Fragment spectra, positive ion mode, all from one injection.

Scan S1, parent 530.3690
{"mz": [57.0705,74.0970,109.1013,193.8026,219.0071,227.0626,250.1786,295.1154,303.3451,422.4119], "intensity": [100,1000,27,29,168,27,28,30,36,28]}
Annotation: Ion formula probably C28H52NO8+. This ion alone may not settle the call. Retention time: 8.1 min.
Peaks:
  57.0705: C4H9+
  74.0970: C4H12N+

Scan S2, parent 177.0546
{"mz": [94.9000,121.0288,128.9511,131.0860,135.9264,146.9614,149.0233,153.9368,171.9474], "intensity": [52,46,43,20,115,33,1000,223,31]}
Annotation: Tentatively Monoethyl phthalate, CCOC(=O)c1ccccc1C(=O)O (C10H10O4, [M+H-H2O]+). Retention time: 8.3 min.
Candidates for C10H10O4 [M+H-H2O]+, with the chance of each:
  Monoethyl phthalate, CCOC(=O)c1ccccc1C(=O)O (0.65)
  not listed (0.35)
Peaks:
  121.0288: C7H5O2+ loss of C3H4O
  149.0233: C8H5O3+ loss of C2H4

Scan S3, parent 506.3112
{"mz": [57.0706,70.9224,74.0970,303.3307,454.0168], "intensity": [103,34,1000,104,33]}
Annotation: Small ions: 74.0970 C4H12N+. Formula candidates: C28H44NO7+, score 0.31. Retention time: 8.3 min.

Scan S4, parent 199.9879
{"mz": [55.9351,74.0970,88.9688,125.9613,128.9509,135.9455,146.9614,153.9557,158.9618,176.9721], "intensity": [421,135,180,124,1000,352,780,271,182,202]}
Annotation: Reads as inorganic or metal-containing ion. Retention time: 8.6 min.

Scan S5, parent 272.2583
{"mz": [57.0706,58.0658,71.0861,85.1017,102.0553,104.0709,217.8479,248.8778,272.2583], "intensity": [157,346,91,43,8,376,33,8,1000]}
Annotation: [M+H]+ of C16H33NO2; probably 2-(Dodecyldimethylammonio)acetate, CCCCCCCCCCCC[N+](C)(C)CC(=O)[O-] or a near isomer. Retention time: 8.1 min.
Candidates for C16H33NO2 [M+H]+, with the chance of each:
  2-(Dodecyldimethylammonio)acetate, CCCCCCCCCCCC[N+](C)(C)CC(=O)[O-] (0.82)
  not listed (0.18)
Peaks:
  57.0706: C4H9+
  58.0658: C3H8N+
  71.0861: C5H11+
  85.1017: C6H13+
  104.0709: C4H10NO2+
  272.2583: C16H34NO2+ (precursor)

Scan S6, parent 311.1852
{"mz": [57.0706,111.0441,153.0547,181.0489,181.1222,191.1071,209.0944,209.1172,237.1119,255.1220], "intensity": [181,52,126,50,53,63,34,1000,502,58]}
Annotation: C17H27O5+; most likely C17H26O5 as [M+H]+. No structure assigned. Retention time: 8.6 min.
Peaks:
  57.0706: C4H9+
  111.0441: C6H7O2+
  153.0547: C8H9O3+
  181.1222: C11H17O2+
  191.1071: C12H15O2+
  209.1172: C12H17O3+
  237.1119: C13H17O4+ loss of C4H10O

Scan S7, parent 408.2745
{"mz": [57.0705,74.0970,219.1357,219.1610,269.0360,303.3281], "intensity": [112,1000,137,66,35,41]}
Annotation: Ion formula probably C23H38NO5+. A better scan would help confirm this. Retention time: 8.0 min.
Peaks:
  57.0705: C4H9+
  74.0970: C4H12N+

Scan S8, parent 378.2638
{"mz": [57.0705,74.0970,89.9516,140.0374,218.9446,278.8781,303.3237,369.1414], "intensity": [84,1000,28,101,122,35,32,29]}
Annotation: Ion formula probably C22H36NO4+. A better scan would help confirm this. Retention time: 8.3 min.
Candidates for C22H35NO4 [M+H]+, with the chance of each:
  4-[11-(butylamino)-11-oxoundecoxy]benzoic acid, CCCCNC(=O)CCCCCCCCCCOc1ccc(C(=O)O)cc1 (0.37)
  not listed (0.63)
Peaks:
  57.0705: C4H9+
  74.0970: C4H12N+

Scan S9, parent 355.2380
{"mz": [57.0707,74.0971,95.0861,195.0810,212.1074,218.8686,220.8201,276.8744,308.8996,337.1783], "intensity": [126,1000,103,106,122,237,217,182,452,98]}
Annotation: Composition C22H31N2O2+; not identified further. A better scan would help confirm this. Retention time: 8.5 min.
Peaks:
  57.0707: C4H9+
  74.0971: C4H12N+
  95.0861: C7H11+
  195.0810: C14H11O+
  212.1074: C14H14NO+

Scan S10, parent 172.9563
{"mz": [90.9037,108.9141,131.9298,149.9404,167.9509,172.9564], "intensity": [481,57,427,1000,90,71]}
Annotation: Reads as inorganic or metal-containing ion. Retention time: 8.3 min.

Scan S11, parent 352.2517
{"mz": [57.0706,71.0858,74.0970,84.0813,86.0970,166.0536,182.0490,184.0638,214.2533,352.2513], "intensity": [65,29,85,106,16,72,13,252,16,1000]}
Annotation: Composition C17H38NO4S+; not identified further. Retention time: 8.1 min.
Candidates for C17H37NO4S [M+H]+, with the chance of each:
  dodecyl-(2-hydroxy-3-sulfopropyl)-dimethylazanium, CCCCCCCCCCCC[N+](C)(C)CC(O)CS(=O)(=O)[O-] (0.30)
  not listed (0.70)
Peaks:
  57.0706: C4H9+
  71.0858: C5H11+
  74.0970: C4H12N+
  84.0813: C5H10N+
  86.0970: C5H12N+
  166.0536: C5H12NO3S+
  182.0490: C5H12NO4S+
  184.0638: C5H14NO4S+
  214.2533: C14H32N+
  352.2513: C17H38NO4S+ (precursor)

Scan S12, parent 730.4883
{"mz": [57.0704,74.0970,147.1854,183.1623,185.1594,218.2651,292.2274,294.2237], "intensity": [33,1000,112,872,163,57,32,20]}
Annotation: Small ions: 74.0970 C4H12N+. Formula candidates: C42H68NO9+, score 0.48. Retention time: 8.6 min.

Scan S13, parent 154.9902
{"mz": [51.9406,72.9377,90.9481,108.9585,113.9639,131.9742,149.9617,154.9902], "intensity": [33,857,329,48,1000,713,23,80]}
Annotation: Reads as inorganic or metal-containing ion. Retention time: 8.1 min.

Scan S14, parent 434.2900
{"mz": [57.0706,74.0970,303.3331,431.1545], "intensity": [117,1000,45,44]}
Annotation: Ion formula probably C25H40NO5+. A better scan would help confirm this. Retention time: 8.5 min.
Peaks:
  57.0706: C4H9+

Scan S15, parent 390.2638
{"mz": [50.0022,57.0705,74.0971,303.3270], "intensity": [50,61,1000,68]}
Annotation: Ion formula probably C23H36NO4+. A better scan would help confirm this. Retention time: 8.7 min.
Peaks:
  50.0022: C3N+
  57.0705: C4H9+
  74.0971: C4H12N+

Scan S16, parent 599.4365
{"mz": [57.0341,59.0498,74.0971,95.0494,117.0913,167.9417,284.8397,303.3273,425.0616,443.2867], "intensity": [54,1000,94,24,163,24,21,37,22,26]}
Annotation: [M+H]+ of C30H62O11; probably PPG (10), CC(O)COC(C)COC(C)COC(C)COC(C)COC(C)COC(C)COC(C)COC(C)COC(C)CO or a near isomer. Retention time: 8.3 min.
Candidates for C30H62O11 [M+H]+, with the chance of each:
  PPG (10), CC(O)COC(C)COC(C)COC(C)COC(C)COC(C)COC(C)COC(C)COC(C)COC(C)CO (0.45)
  CC(O)COC(C)COC(C)COC(C)COC(C)COCC(C)OCC(C)OCC(C)OCC(C)OCC(C)O (0.11)
  not listed (0.44)
Peaks:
  57.0341: C3H5O+
  59.0498: C3H7O+
  117.0913: C6H13O2+

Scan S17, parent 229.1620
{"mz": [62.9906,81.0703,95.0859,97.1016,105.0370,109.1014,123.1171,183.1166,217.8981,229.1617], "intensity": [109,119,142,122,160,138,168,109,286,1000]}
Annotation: Ion formula probably C13H25OS+. Retention time: 8.2 min.
Peaks:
  62.9906: CH3OS+
  81.0703: C6H9+
  95.0859: C7H11+
  97.1016: C7H13+
  105.0370: C4H9OS+
  109.1014: C8H13+
  123.1171: C9H15+
  229.1617: C13H25OS+ (precursor)

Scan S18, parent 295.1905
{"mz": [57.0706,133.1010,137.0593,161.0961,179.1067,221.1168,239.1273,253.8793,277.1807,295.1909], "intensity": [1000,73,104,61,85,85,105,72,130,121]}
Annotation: Tentatively CC(C)(C)C1=CC(O)(CCC(=O)O)C=C(C(C)(C)C)C1=O or a related isomer (C17H26O4, [M+H]+). Retention time: 8.5 min.
Candidates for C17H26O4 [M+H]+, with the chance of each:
  CC(C)(C)C1=CC(O)(CCC(=O)O)C=C(C(C)(C)C)C1=O (0.25)
  not listed (0.75)
Peaks:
  57.0706: C4H9+
  133.1010: C10H13+
  137.0593: C8H9O2+
  161.0961: C11H13O+
  179.1067: C11H15O2+
  277.1807: C17H25O3+ loss of H2O
  295.1909: C17H27O4+ (precursor)

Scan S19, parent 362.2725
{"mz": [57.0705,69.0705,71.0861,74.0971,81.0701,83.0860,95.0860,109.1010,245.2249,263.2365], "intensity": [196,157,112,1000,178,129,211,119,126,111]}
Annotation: Small ions: 95.0860 C7H11+, 83.0860 C6H11+, 81.0701 C6H9+, 74.0971 C4H12N+, 71.0861 C5H11+, 69.0705 C5H9+. Formula candidates: C19H40NO3S+, score 0.42. Retention time: 8.4 min.

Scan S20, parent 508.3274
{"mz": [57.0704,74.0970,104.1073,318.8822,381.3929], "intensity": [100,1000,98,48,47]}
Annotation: Ion formula probably C28H46NO7+. This ion alone may not settle the call. Retention time: 8.5 min.
Peaks:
  57.0704: C4H9+
  74.0970: C4H12N+
  104.1073: C5H14NO+

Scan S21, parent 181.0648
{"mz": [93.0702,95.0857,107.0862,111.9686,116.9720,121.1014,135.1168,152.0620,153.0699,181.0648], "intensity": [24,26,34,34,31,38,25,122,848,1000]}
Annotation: Composition C13H9O+; not identified further. A better scan would help confirm this. Retention time: 8.0 min.
Candidates, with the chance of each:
  Fluorenone, O=C1c2ccccc2-c2ccccc21 as [M+H]+ (0.22)
  2-phenylbenzoic acid, O=C(O)c1ccccc1-c1ccccc1 as [M+H-H2O]+ (0.03)
  not listed (0.75)
Peaks:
  152.0620: C12H8+•
  153.0699: C12H9+ loss of CO
  181.0648: C13H9O+ (precursor)

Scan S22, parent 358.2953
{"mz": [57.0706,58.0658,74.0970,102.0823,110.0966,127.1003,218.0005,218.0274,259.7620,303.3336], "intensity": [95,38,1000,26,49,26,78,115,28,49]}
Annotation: Ion formula probably C20H40NO4+. Retention time: 8.1 min.
Peaks:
  57.0706: C4H9+
  74.0970: C4H12N+
  110.0966: C7H12N+

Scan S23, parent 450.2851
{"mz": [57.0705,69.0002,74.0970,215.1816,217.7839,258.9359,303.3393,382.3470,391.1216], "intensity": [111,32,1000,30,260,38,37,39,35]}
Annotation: Small ions: 74.0970 C4H12N+. Formula candidates: C25H40NO6+, score 0.13. Retention time: 8.3 min.

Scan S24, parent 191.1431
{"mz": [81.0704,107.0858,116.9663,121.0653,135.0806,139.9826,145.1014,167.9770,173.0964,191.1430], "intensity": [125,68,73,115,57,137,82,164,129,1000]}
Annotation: Composition C13H19O+; not identified further. Retention time: 8.5 min.
Peaks:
  81.0704: C6H9+
  107.0858: C8H11+ loss of C5H8O
  121.0653: C8H9O+ loss of C5H10
  135.0806: C9H11O+ loss of C4H8
  145.1014: C11H13+ loss of C2H6O
  191.1430: C13H19O+ (precursor)

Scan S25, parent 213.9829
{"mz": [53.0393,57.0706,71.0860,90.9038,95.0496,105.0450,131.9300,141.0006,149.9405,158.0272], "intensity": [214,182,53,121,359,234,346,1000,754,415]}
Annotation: Reads as inorganic or metal-containing ion. A better scan would help confirm this. Retention time: 8.5 min.

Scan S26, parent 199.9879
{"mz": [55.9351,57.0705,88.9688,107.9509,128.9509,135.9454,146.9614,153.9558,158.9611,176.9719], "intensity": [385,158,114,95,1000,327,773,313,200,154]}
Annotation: Reads as inorganic or metal-containing ion. Retention time: 8.0 min.

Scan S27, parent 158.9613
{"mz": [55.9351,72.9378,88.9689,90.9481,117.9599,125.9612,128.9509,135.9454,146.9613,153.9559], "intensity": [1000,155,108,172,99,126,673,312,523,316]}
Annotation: Reads as inorganic or metal-containing ion. Retention time: 8.2 min.

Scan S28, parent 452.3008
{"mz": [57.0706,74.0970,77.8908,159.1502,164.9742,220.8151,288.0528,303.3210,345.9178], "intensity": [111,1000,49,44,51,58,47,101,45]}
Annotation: Ion formula probably C25H42NO6+. A better scan would help confirm this. Retention time: 8.6 min.
Peaks:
  57.0706: C4H9+
  74.0970: C4H12N+

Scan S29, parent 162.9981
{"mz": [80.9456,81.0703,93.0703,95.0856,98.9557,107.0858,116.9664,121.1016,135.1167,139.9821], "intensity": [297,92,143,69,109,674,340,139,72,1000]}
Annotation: Reads as inorganic or metal-containing ion. A better scan would help confirm this. Retention time: 8.4 min.

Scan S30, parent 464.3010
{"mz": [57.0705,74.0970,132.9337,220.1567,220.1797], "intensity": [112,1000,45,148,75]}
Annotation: Composition C26H42NO6+; not identified further. A better scan would help confirm this. Retention time: 8.5 min.
Peaks:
  57.0705: C4H9+

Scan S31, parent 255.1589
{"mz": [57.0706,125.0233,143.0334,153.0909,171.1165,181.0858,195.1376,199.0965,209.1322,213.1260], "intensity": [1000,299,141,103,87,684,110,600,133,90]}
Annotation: C14H23O4+; most likely C14H22O4 as [M+H]+. No structure assigned. Retention time: 8.3 min.
Candidates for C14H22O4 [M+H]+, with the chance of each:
  ditert-butyl (2Z,4E)-hexa-2,4-dienedioate, CC(C)(C)OC(=O)C=CC=CC(=O)OC(C)(C)C (0.04)
  2,4-ditert-butylhexa-2,4-dienedioic acid, CC(C)(C)C(=CC(=O)O)C=C(C(=O)O)C(C)(C)C (0.04)
  CC(C)COC(=O)C=CC=CC(=O)OCC(C)C (in silico) (0.04)
  not listed (0.88)
Peaks:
  57.0706: C4H9+
  125.0233: C6H5O3+
  143.0334: C6H7O4+
  153.0909: C9H13O2+
  171.1165: C13H15+ loss of CH8O4
  181.0858: C10H13O3+ loss of C4H10O
  195.1376: C12H19O2+ loss of C2H4O2
  199.0965: C10H15O4+ loss of C4H8

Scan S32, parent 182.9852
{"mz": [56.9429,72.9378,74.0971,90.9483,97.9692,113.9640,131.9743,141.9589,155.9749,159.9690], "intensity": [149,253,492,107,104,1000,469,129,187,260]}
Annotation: Reads as inorganic or metal-containing ion. Retention time: 8.5 min.

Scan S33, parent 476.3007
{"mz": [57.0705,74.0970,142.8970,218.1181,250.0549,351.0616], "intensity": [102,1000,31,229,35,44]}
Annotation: Ion formula probably C27H42NO6+. Retention time: 8.3 min.
Peaks:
  57.0705: C4H9+
  74.0970: C4H12N+
  218.1181: C13H16NO2+

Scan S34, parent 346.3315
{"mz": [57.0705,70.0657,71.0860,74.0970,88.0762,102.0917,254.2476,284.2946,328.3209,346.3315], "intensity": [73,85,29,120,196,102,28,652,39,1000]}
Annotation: Tentatively 2-[2-(2-hydroxyethoxy)ethyl-tetradecylamino]ethanol, CCCCCCCCCCCCCCN(CCO)CCOCCO or a related isomer (C20H43NO3, [M+H]+). Retention time: 8.2 min.
Candidates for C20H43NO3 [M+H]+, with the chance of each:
  2-[2-(2-hydroxyethoxy)ethyl-tetradecylamino]ethanol, CCCCCCCCCCCCCCN(CCO)CCOCCO (0.53)
  not listed (0.47)
Peaks:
  57.0705: C4H9+
  70.0657: C4H8N+
  71.0860: C5H11+
  74.0970: C4H12N+
  88.0762: C4H10NO+
  102.0917: C5H12NO+
  284.2946: C18H38NO+ loss of C2H6O2
  346.3315: C20H44NO3+ (precursor)

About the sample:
Source given for the study: environmental samples
MS platform: Q Exactive
Method: LC-MS/MS positive mode, Q Exactive
Setting: shipboard incubation experiment
Material: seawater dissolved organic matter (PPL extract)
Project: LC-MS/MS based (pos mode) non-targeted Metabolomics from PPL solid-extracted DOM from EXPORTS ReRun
